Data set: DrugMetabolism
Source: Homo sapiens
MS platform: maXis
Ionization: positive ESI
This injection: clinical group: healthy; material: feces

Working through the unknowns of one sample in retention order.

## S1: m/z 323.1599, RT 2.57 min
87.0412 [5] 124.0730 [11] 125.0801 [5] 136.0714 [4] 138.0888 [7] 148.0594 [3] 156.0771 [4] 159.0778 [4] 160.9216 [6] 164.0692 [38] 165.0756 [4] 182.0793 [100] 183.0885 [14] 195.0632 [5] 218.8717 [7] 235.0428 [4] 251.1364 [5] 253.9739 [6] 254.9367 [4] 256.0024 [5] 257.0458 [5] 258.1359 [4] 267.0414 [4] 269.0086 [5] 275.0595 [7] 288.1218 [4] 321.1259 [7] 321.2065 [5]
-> Tentative composition C16H23N2O5+. This spectrum alone may not be enough to confirm it. Estimated probability 0.58.
Peak formulas, by exact mass: 288.1218: C16H18NO4+; 251.1364: C13H19N2O3+; 195.0632: C10H11O4+; 182.0793: C9H12NO3+; 165.0756: C6H13O5+; 164.0692: C9H10NO2+

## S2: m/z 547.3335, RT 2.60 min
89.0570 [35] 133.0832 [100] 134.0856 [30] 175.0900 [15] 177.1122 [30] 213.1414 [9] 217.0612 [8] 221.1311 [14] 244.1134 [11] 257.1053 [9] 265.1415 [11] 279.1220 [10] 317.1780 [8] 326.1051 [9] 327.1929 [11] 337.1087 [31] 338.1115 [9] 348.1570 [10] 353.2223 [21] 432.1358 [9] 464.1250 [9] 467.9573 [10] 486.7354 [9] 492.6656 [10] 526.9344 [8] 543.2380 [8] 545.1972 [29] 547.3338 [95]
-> Tentative composition C24H51O13+. A better scan would help confirm this. Some main peaks are unassigned, so the spectrum may be mixed.

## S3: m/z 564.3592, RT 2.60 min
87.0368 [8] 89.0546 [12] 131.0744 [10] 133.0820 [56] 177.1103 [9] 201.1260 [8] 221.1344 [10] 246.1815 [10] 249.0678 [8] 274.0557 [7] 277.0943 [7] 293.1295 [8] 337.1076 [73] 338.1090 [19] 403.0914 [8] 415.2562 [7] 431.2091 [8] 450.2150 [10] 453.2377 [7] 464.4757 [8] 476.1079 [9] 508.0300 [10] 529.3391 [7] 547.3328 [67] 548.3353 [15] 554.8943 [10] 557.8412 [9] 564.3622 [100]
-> Ion formula C24H54NO13+; adduct and structure open. A better scan would help confirm this.

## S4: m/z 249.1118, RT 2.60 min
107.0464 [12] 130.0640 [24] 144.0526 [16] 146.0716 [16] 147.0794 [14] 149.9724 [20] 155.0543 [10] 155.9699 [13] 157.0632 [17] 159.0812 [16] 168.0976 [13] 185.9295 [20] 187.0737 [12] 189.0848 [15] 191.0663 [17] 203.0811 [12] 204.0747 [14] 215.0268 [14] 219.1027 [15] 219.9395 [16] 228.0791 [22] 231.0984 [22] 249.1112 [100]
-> Tentative composition C14H17O4+.

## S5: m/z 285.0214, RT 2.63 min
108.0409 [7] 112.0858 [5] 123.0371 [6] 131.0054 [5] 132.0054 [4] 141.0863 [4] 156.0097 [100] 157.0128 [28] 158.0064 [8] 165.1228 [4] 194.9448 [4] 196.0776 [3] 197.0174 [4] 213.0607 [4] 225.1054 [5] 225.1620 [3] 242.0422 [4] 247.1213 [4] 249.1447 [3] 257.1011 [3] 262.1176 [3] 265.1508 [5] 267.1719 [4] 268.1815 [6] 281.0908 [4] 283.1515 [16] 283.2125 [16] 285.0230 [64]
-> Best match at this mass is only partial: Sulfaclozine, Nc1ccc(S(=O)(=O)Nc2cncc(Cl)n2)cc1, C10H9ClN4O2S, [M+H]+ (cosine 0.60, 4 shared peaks). No formula scored well.

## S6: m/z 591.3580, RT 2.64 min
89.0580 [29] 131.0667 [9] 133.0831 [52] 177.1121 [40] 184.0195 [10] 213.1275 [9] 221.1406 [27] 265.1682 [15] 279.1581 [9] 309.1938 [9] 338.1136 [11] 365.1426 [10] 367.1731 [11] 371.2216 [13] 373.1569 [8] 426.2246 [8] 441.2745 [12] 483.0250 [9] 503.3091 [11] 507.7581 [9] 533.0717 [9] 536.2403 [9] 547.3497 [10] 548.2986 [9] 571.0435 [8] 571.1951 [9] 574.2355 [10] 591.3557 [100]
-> Ion formula C26H55O14+; adduct and structure open. A better scan would help confirm this.

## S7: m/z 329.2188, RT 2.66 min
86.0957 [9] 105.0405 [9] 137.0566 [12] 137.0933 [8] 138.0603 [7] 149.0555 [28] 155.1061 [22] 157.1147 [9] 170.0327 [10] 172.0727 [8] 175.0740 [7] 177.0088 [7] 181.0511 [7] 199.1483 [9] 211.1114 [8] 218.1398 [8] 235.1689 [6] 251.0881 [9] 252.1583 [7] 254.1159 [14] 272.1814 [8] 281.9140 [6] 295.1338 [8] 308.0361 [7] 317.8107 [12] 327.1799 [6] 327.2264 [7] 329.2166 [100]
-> Tentative composition C15H29N4O4+. A better scan would help confirm this.

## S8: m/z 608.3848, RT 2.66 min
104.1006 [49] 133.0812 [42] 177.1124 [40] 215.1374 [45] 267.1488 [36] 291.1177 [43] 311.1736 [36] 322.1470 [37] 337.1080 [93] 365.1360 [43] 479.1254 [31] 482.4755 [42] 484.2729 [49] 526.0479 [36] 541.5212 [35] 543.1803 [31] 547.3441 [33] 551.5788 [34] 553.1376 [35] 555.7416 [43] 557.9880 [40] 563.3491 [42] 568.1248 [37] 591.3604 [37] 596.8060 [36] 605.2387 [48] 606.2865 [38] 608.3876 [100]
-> Tentative composition C26H58NO14+. A better scan would help confirm this. Some main peaks are unassigned, so the spectrum may be mixed.

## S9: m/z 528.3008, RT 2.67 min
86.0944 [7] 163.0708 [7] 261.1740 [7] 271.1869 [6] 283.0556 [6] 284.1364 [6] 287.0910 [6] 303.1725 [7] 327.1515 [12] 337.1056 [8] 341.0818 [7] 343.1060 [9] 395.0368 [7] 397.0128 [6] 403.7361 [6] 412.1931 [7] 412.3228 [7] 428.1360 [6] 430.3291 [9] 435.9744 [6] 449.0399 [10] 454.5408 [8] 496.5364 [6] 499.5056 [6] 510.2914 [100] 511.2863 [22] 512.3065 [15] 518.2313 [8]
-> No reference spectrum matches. No formula scored well. Losses from the precursor: H2O to 510.2914. Fragments with one fitting formula: 86.0944 C5H12N+.

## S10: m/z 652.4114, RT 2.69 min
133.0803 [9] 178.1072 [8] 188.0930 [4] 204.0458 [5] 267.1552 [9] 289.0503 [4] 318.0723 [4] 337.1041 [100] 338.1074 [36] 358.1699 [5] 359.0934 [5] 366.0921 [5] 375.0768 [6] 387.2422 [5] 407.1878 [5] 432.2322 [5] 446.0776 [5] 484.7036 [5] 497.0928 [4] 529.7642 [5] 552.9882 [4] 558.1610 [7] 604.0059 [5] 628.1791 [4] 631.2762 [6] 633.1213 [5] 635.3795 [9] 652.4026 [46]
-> Tentative composition C28H62NO15+. A better scan would help confirm this.

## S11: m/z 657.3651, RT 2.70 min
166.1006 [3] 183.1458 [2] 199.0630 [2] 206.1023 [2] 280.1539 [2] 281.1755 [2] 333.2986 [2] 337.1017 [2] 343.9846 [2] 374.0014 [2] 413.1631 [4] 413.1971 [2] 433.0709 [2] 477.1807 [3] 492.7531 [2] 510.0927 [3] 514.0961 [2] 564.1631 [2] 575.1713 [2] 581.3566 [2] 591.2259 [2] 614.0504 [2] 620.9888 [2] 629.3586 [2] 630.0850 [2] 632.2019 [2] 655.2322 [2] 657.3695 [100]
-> Tentative composition C28H58NaO15+. This ion alone may not settle the call.

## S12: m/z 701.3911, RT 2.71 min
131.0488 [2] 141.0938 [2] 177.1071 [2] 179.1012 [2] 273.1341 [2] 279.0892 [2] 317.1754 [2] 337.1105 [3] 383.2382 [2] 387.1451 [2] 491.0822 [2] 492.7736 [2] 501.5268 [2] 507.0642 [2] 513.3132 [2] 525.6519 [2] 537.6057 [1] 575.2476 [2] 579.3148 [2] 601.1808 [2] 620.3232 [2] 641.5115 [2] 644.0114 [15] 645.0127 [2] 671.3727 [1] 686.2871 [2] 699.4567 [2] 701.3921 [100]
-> Tentative composition C30H62NaO16+. This ion alone may not settle the call.

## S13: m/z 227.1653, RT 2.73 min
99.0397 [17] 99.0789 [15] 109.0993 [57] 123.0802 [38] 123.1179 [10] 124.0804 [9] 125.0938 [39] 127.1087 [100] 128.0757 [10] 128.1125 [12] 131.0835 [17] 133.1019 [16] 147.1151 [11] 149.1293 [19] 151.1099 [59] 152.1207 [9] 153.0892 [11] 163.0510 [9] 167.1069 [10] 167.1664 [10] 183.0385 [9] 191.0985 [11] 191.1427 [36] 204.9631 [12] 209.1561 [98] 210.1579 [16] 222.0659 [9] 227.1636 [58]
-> C13H23O3+; most likely C13H22O3 as [M+H]+. No structure assigned.

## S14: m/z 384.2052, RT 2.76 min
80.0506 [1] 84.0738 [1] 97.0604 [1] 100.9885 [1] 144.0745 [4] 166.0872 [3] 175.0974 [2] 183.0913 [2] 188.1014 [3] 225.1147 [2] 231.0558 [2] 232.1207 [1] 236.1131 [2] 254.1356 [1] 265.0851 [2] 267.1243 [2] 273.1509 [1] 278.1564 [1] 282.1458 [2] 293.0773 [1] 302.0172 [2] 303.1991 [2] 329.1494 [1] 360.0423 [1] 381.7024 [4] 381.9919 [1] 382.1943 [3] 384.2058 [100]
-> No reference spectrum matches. No formula scored well. Fragments with one fitting formula: 144.0745 C5H10N3O2+, 80.0506 C5H6N+.

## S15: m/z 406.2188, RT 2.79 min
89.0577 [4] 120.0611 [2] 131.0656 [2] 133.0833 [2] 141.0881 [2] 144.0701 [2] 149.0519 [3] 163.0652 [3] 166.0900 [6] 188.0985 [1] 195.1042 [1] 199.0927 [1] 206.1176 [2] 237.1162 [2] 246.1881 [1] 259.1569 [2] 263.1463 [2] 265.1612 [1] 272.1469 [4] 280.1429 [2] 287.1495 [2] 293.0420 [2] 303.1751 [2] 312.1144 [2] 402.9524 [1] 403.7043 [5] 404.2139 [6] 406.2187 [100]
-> Tentative composition C22H32NO6+. This ion alone may not settle the call.
